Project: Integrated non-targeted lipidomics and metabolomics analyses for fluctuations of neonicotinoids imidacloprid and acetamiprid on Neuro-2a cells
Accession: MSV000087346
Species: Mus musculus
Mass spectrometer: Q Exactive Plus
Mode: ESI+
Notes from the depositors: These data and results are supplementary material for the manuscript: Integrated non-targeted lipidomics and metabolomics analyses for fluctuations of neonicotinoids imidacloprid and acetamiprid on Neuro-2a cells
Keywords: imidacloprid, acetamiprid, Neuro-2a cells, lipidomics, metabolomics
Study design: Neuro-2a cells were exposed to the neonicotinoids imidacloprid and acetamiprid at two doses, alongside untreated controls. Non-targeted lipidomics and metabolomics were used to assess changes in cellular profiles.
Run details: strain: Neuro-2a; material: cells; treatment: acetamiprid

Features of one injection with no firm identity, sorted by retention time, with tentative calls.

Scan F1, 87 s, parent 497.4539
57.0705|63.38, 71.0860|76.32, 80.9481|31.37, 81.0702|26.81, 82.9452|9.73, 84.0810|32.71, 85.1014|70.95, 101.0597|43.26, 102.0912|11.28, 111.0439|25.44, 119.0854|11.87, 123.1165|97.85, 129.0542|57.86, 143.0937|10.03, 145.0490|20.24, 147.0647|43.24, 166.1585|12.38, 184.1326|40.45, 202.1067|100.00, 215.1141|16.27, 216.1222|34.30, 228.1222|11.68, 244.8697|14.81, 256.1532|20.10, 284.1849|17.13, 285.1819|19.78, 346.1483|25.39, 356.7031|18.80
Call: Fragments with one fitting formula: 166.1585 C11H20N+, 129.0542 C6H9O3+, 119.0854 C9H11+, 111.0439 C6H7O2+, 102.0912 C5H12NO+, 101.0597 C5H9O2+, 85.1014 C6H13+, 84.0810 C5H10N+, 81.0702 C6H9+, 71.0860 C5H11+, 57.0705 C4H9+. Often a marker: 84.0810 (lysine or pipecolate immonium); isomers are possible.

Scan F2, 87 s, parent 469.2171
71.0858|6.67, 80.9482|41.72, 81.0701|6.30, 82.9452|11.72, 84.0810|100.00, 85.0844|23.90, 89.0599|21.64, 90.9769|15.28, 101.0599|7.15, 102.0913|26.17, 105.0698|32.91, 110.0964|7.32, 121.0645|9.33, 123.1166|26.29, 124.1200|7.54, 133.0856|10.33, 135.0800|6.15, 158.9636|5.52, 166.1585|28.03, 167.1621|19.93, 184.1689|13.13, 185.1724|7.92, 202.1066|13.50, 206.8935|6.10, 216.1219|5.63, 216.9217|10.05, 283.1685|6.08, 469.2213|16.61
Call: Fragments with one fitting formula: 166.1585 C11H20N+, 133.0856 C6H13O3+, 121.0645 C8H9O+, 110.0964 C7H12N+, 105.0698 C8H9+, 102.0913 C5H12NO+, 101.0599 C5H9O2+, 89.0599 C4H9O2+, 84.0810 C5H10N+, 81.0701 C6H9+, 71.0858 C5H11+. Often a marker: 89.0599 (polyethylene glycol unit), 84.0810 (lysine or pipecolate immonium); isomers are possible.

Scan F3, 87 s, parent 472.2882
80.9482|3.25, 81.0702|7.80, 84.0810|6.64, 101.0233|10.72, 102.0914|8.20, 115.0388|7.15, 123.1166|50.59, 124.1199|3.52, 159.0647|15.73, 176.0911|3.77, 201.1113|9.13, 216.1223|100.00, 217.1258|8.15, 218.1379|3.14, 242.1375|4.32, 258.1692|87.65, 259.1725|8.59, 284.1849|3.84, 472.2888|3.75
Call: Formula candidates: C24H42NO8+ (score 0.72, explains 81%). If C24H42NO8+: assigned ions: 258.1692 C13H24NO4+, 216.1223 C10H18NO4+, 201.1113 C10H17O4+, 159.0647 C7H11O4+, 115.0388 C5H7O3+, 101.0233 C4H5O3+, 81.0702 C6H9+.

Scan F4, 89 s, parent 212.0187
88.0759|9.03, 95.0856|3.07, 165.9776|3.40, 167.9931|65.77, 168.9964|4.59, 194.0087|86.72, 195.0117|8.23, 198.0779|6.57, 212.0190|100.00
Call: Likely 2-(1,3-benzothiazol-2-ylsulfanyl)ethanol, OCCSc1nc2ccccc2s1 (C9H9NOS2, [M+H]+). Estimated probability 0.77.
Candidates for C9H9NOS2 [M+H]+, with the chance of each: 2-(1,3-benzothiazol-2-ylsulfanyl)ethanol, OCCSc1nc2ccccc2s1 (77%); other (23%)
Fragment ions: 212.0190: C9H10NOS2+ precursor; 194.0087: C9H8NS2+ loss of H2O; 167.9931: C7H6NS2+ loss of C2H4O

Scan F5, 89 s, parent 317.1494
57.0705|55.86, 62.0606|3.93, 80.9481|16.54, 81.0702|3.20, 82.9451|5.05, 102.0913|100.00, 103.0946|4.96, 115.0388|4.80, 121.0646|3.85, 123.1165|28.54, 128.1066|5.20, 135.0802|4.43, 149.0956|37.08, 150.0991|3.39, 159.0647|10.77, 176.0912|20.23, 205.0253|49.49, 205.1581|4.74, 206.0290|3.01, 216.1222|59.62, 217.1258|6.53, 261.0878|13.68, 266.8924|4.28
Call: Precursor loses C4H8 to 261.0878. Fragments with one fitting formula: 128.1066 C7H14NO+, 102.0913 C5H12NO+, 57.0705 C4H9+.

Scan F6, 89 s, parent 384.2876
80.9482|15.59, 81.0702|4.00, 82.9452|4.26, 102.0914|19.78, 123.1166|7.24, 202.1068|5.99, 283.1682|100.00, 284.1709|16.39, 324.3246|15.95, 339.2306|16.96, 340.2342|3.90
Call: Tentative composition C25H38NO2+. Class: Benzene and substituted derivatives. A better scan would help confirm this. Estimated probability 0.89.
Fragment ions: 339.2306: C23H31O2+ loss of C2H7N; 283.1682: C19H23O2+ loss of C6H15N; 102.0914: C5H12NO+

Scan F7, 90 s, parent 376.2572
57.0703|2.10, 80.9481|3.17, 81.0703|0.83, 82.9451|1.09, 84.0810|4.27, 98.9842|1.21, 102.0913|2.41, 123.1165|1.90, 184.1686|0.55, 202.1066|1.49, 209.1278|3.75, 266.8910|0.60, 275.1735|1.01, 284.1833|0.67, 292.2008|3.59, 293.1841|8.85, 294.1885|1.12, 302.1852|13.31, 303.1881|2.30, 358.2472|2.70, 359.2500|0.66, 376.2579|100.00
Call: Likely CC(C)(C)C(=O)Nc1cc(NC(=O)C(C)(C)C)cc(NC(=O)C(C)(C)C)c1 (C21H33N3O3, [M+H]+). Estimated probability 0.74.
Candidates for C21H33N3O3 [M+H]+, with the chance of each: CC(C)(C)C(=O)Nc1cc(NC(=O)C(C)(C)C)cc(NC(=O)C(C)(C)C)c1 (74%); other (26%)
Fragment ions: 376.2579: C21H34N3O3+ precursor; 358.2472: C21H32N3O2+ loss of H2O; 302.1852: C17H24N3O2+ loss of C4H10O; 292.2008: C16H26N3O2+ from *Nc1cc(NC(=O)C(C)(C)C)cc(NC(=O)C(C)(C)C)c1; 209.1278: C11H17N2O2+ loss of C10H17NO; 184.1686: C11H22NO+ loss of C10H12N2O2; 102.0913: C5H12NO+ from *NC(=O)C(C)(C)C; 84.0810: C5H10N+; 81.0703: C6H9+; 57.0703: C4H9+ from *C(C)(C)C

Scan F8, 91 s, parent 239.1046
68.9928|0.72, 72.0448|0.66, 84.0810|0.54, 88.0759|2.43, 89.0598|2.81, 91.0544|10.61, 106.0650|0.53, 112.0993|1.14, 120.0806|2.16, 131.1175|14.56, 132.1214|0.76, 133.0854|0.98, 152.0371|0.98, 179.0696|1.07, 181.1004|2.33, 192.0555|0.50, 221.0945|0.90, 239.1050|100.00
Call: Likely 4-(2-Hydroxyethyl)-1-piperazineethanesulfonic acid, O=S(=O)(O)CCN1CCN(CCO)CC1 (C8H18N2O4S, [M+H]+). Estimated probability 0.86.
Candidates for C8H18N2O4S [M+H]+, with the chance of each: 4-(2-Hydroxyethyl)-1-piperazineethanesulfonic acid, O=S(=O)(O)CCN1CCN(CCO)CC1 (86%); other (14%)
Fragment ions: 239.1050: C8H19N2O4S+ precursor; 221.0945: C8H17N2O3S+ loss of H2O; 181.1004: C6H17N2O2S+ loss of C2H2O2; 152.0371: C4H10NO3S+ loss of C4H9NO; 133.0854: C6H13O3+ loss of C2H6N2OS; 131.1175: C6H15N2O+ from *N1CCN(CCO)CC1; 120.0806: C8H10N+ loss of H9NO4S; 91.0544: C7H7+ loss of CH12N2O4S; 89.0598: C4H9O2+ loss of C4H10N2O2S; 88.0759: C4H10NO+ loss of C4H9NO3S; 72.0448: C3H6NO+ loss of C5H13NO3S

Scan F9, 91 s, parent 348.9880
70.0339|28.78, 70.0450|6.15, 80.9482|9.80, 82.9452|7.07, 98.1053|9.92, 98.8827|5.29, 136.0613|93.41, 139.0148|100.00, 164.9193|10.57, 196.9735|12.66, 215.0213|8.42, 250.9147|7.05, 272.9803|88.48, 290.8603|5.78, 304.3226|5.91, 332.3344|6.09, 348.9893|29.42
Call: Tentative composition C9H18Cl3NaO4P+. This spectrum alone may not be enough to confirm it.

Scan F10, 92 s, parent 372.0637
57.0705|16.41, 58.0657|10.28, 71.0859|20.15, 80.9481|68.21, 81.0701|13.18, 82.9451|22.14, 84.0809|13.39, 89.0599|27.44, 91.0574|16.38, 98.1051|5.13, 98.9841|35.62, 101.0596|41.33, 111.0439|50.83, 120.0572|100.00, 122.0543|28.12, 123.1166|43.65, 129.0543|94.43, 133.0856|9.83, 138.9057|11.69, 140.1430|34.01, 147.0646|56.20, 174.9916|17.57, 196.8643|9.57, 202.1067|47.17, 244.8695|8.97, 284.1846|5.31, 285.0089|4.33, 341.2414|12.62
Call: Fragments with one fitting formula: 140.1430 C9H18N+, 133.0856 C6H13O3+, 129.0543 C6H9O3+, 111.0439 C6H7O2+, 101.0596 C5H9O2+, 89.0599 C4H9O2+, 84.0809 C5H10N+, 81.0701 C6H9+, 71.0859 C5H11+, 58.0657 C3H8N+, 57.0705 C4H9+. Often a marker: 89.0599 (polyethylene glycol unit); isomers are possible.

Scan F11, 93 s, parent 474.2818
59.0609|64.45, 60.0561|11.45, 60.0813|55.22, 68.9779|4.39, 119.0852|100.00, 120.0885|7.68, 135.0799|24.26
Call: Fragments with one fitting formula: 119.0852 C9H11+, 60.0813 C3H10N+, 59.0609 C2H7N2+.

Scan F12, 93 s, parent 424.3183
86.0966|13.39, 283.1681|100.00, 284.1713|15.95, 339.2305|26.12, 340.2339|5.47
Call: Fragments with one fitting formula: 86.0966 C5H12N+. Formula candidates: C28H42NO2+ (score 0.45, explains 71%).

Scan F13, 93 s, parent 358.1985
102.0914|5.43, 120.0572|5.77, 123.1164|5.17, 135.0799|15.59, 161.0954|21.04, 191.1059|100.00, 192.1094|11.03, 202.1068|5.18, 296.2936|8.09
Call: Likely Bisphenol A diglycidyl ether, CC(C)(c1ccc(OCC2CO2)cc1)c1ccc(OCC2CO2)cc1 (C21H24O4, [M+NH4]+). Class: Benzene and substituted derivatives. Estimated probability 0.88.
Candidates for C21H24O4 [M+NH4]+, with the chance of each: Bisphenol A diglycidyl ether, CC(C)(c1ccc(OCC2CO2)cc1)c1ccc(OCC2CO2)cc1 (88%); other (12%)
Fragment ions: 202.1068: C9H16NO4+ loss of C12H12; 191.1059: C12H15O2+ from *C(C)(C)c1ccc(OCC2CO2)cc1; 161.0954: C11H13O+ loss of C10H15NO3; 135.0799: C9H11O+

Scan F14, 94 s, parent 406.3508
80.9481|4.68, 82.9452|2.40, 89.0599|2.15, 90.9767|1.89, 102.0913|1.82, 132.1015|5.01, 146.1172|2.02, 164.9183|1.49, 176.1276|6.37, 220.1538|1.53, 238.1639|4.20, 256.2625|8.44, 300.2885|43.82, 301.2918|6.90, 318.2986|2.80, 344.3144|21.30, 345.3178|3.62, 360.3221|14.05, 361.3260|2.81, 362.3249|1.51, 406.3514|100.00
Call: Tentative composition C22H48NO5+. Class: Organonitrogen compounds. Estimated probability 0.87.
Fragment ions: 406.3514: C22H48NO5+ precursor; 344.3144: C20H42NO3+ loss of C2H6O2; 300.2885: C18H38NO2+ loss of C4H10O3; 256.2625: C16H34NO+ loss of C6H14O4; 238.1639: C10H24NO5+ loss of C12H24; 176.1276: C8H18NO3+; 146.1172: C7H16NO2+; 132.1015: C6H14NO2+; 102.0913: C5H12NO+

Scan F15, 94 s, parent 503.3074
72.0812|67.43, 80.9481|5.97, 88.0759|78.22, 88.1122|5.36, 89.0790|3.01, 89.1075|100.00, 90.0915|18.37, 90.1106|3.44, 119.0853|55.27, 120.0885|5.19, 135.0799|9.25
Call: Fragments with one fitting formula: 119.0853 C9H11+, 90.0915 C4H12NO+, 89.1075 C4H13N2+, 88.1122 C5H14N+, 88.0759 C4H10NO+, 72.0812 C4H10N+.
